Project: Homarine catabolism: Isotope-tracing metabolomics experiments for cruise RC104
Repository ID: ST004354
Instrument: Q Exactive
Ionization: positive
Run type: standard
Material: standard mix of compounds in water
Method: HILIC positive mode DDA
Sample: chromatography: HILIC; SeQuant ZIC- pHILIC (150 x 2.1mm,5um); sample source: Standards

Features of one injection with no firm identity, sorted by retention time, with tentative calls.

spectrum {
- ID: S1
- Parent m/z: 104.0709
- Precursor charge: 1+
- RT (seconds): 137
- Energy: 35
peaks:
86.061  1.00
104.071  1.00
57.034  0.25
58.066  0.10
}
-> Peaks explained: 86.061 C4H8NO+, 58.066 C3H8N+, 57.034 C3H5O+. Likely 3-aminoisobutanoic acid, CC(CN)C(=O)O (C4H9NO2, [M+H]+). Estimated probability 0.80.
Candidates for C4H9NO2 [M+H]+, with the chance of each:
- 3-aminoisobutanoic acid, CC(CN)C(=O)O: 0.80
- something else: 0.20

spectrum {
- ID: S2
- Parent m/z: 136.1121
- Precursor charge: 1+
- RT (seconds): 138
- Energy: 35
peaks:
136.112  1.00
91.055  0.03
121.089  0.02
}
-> Ion formula C9H14N+; adduct and structure open. A better scan would help confirm this. Estimated probability 0.98.

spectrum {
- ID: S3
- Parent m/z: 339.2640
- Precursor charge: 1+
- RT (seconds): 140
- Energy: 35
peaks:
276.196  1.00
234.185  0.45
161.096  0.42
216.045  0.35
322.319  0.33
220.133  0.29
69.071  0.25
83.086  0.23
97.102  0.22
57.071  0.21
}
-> Fragments with one fitting formula: 97.102 C7H13+, 83.086 C6H11+.

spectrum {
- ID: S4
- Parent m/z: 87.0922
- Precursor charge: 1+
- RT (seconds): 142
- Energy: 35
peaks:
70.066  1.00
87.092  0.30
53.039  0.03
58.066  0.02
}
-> Ion C4H11N2+, likely [M+H]+ of C4H10N2; structure open. Estimated probability 0.85.
Candidates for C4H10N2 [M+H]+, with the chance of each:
- 2-methylprop-1-ene-1,1-diamine, CC(C)=C(N)N: 0.11
- 1-imino-2-methylpropan-2-amine, CC(C)(N)C=N: 0.04
- but-3-ene-1,1-diamine, C=CCC(N)N: 0.04
- 2-(methylideneamino)propan-2-amine, C=NC(C)(C)N: 0.04
- pyrrolidin-3-amine, NC1CCNC1: 0.03
- something else: 0.74

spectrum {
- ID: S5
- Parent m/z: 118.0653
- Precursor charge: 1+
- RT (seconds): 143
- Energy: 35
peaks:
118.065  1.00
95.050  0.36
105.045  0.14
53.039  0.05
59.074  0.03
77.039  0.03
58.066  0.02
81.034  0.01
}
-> Tentative composition C8H8N+.

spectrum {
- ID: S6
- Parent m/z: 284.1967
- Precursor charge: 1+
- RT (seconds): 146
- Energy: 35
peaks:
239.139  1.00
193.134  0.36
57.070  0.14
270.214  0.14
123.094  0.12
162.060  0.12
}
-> Tentative composition C14H26N3O3+. A better scan would help confirm this.

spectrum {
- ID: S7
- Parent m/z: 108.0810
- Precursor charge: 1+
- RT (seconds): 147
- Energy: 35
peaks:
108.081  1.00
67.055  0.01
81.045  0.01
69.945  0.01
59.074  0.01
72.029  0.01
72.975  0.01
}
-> Tentative composition C7H10N+. A better scan would help confirm this.

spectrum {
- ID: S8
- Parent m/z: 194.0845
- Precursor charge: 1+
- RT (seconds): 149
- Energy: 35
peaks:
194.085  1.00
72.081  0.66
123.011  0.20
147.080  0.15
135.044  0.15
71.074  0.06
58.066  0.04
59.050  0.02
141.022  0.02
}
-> Tentative composition C7H16NO3S+. Estimated probability 0.77.

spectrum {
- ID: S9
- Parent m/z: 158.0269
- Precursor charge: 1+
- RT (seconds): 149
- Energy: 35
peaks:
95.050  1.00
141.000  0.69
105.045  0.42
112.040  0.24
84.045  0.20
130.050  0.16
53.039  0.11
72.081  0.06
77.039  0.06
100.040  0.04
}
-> Likely Benzenesulfonamide, NS(=O)(=O)c1ccccc1 (C6H7NO2S, [M+H]+). Estimated probability 0.85. The spectrum may be mixed.
Candidates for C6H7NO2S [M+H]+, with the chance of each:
- Benzenesulfonamide, NS(=O)(=O)c1ccccc1: 0.85
- something else: 0.15

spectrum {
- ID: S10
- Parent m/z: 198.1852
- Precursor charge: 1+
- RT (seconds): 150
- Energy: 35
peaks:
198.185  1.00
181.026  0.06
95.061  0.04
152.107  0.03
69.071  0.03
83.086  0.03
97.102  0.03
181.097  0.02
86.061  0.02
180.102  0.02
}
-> Tentative composition C12H24NO+. The spectrum may be mixed.

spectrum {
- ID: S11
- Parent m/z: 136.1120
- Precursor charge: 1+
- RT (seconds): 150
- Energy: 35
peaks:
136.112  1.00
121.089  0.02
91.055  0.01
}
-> Ion formula C9H14N+; adduct and structure open. A better scan would help confirm this. Estimated probability 0.98.

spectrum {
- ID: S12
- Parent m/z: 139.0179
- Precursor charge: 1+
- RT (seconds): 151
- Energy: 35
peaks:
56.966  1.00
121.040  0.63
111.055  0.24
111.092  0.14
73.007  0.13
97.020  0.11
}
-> Reads as calcium adduct ion (CaC4H7N2O+). A better scan would help confirm this. Estimated probability 0.90.

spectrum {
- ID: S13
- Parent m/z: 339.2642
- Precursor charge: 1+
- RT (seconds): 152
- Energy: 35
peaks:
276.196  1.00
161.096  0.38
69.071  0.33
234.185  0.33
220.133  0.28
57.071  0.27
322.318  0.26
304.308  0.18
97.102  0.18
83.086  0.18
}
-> Fragments with one fitting formula: 161.096 C11H13O+, 97.102 C7H13+, 83.086 C6H11+.

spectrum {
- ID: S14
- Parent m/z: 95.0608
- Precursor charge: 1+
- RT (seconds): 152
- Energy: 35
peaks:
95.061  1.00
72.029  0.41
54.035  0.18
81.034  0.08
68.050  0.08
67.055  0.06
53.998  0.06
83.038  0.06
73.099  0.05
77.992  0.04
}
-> Precursor loses HCN to 68.050.

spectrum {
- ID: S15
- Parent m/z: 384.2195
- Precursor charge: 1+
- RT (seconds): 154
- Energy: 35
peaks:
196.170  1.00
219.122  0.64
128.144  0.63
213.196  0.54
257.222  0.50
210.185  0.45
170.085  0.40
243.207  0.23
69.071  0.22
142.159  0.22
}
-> Fragments with one fitting formula: 142.159 C9H20N+, 128.144 C8H18N+.

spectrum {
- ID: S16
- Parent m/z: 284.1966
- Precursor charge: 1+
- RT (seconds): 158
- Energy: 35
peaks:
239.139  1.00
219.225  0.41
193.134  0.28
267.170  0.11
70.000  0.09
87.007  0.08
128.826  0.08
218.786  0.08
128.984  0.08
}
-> Tentative composition C14H26N3O3+. Estimated probability 0.86.

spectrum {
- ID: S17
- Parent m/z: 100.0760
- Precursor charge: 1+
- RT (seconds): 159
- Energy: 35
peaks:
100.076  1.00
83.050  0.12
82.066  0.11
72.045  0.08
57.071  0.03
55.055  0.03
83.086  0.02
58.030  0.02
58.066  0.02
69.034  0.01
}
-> Peaks explained: 83.050 C5H7O+, 82.066 C5H8N+, 72.045 C3H6NO+. Ion C5H10NO+, likely [M+H]+ of C5H9NO; structure open. Estimated probability 0.86.
Candidates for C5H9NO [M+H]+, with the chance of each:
- Butyl isocyanate, CCCCN=C=O: 0.08
- 4-ethylazetidin-2-one, CCC1CC(=O)N1: 0.07
- something else: 0.85

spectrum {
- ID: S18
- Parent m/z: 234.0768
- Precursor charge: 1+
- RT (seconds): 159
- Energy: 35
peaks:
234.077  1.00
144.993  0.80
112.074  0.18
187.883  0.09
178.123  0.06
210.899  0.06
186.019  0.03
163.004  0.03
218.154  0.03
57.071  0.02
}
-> Tentatively C[N+](C)(CCO)CCCS(=O)(=O)[O-] (C7H17NO4S, [M+Na]+). Estimated probability 0.54.
Candidates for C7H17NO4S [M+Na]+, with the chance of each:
- C[N+](C)(CCO)CCCS(=O)(=O)[O-]: 0.54
- something else: 0.46

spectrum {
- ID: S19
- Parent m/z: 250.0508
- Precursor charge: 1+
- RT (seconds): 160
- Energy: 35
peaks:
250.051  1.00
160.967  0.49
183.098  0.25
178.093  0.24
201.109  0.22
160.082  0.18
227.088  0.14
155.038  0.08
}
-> Ion formula C7H17KNO4S+; adduct and structure open. This ion alone may not settle the call.

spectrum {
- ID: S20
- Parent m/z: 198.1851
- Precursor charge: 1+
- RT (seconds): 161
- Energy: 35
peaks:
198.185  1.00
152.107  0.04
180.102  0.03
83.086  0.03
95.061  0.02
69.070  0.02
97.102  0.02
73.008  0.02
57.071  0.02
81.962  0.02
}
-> Peaks explained: 97.102 C7H13+, 83.086 C6H11+, 69.070 C5H9+, 57.071 C4H9+. Ion formula C12H24NO+; adduct and structure open. The spectrum may be mixed.

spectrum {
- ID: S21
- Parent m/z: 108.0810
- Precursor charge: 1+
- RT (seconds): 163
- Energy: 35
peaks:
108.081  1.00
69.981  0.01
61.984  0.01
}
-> Ion formula C7H10N+; adduct and structure open. A better scan would help confirm this.

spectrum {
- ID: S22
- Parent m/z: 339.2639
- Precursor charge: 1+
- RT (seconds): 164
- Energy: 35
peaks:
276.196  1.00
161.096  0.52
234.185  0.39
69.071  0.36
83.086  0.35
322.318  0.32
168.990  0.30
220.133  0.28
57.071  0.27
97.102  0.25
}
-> Tentative formulas, best first: C19H35N2O3+, score 0.52. The first would be C19H34N2O3 as [M+H]+. If C19H35N2O3+: peaks explained: 276.196 C17H26NO2+, 161.096 C11H13O+.

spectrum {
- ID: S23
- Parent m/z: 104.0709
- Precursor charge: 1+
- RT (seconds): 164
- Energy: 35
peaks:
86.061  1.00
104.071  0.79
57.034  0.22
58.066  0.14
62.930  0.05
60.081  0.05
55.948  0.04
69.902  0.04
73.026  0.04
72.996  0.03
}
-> Likely 3-aminoisobutanoic acid, CC(CN)C(=O)O (C4H9NO2, [M+H]+). Estimated probability 0.79.
Candidates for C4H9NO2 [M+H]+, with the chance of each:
- 3-aminoisobutanoic acid, CC(CN)C(=O)O: 0.79
- something else: 0.21

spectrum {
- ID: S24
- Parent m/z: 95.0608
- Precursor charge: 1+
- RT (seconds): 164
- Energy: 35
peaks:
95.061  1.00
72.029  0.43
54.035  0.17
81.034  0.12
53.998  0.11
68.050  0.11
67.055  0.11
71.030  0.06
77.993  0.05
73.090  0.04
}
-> Unknown. The spectrum may be mixed.

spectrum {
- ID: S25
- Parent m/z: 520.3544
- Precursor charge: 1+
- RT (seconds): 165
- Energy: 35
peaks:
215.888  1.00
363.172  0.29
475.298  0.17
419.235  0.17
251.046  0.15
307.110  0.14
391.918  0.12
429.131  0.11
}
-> Tentative composition C30H51NO4P+. A better scan would help confirm this. Much of the strong signal is not assigned to this ion.

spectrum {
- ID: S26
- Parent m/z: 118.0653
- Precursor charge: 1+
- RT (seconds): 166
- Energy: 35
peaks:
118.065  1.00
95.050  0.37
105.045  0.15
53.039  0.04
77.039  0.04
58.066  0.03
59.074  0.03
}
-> Tentative composition C8H8N+.

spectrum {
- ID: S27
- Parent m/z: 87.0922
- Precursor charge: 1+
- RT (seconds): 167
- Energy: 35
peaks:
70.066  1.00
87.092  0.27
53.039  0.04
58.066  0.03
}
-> Ion C4H11N2+, likely [M+H]+ of C4H10N2; structure open. Estimated probability 0.87.

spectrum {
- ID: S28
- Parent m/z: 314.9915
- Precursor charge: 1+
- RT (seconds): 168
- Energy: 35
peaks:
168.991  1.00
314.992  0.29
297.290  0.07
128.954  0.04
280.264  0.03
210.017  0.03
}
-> Tentative formulas, best first: C7H9N4NaO5PS+, score 0.09.

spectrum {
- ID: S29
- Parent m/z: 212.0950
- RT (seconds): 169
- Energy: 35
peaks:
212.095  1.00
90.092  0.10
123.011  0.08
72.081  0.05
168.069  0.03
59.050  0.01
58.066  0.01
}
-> Ion formula C7H18NO4S+; adduct and structure open. Estimated probability 1.00.
Candidates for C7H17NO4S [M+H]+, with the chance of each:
- C[N+](C)(CCO)CCCS(=O)(=O)[O-]: 0.30
- something else: 0.70

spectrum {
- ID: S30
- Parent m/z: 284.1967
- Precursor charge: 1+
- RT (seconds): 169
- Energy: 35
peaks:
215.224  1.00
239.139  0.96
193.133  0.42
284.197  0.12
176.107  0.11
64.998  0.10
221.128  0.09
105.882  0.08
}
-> Tentative composition C14H26N3O3+. A better scan would help confirm this. Estimated probability 0.84.
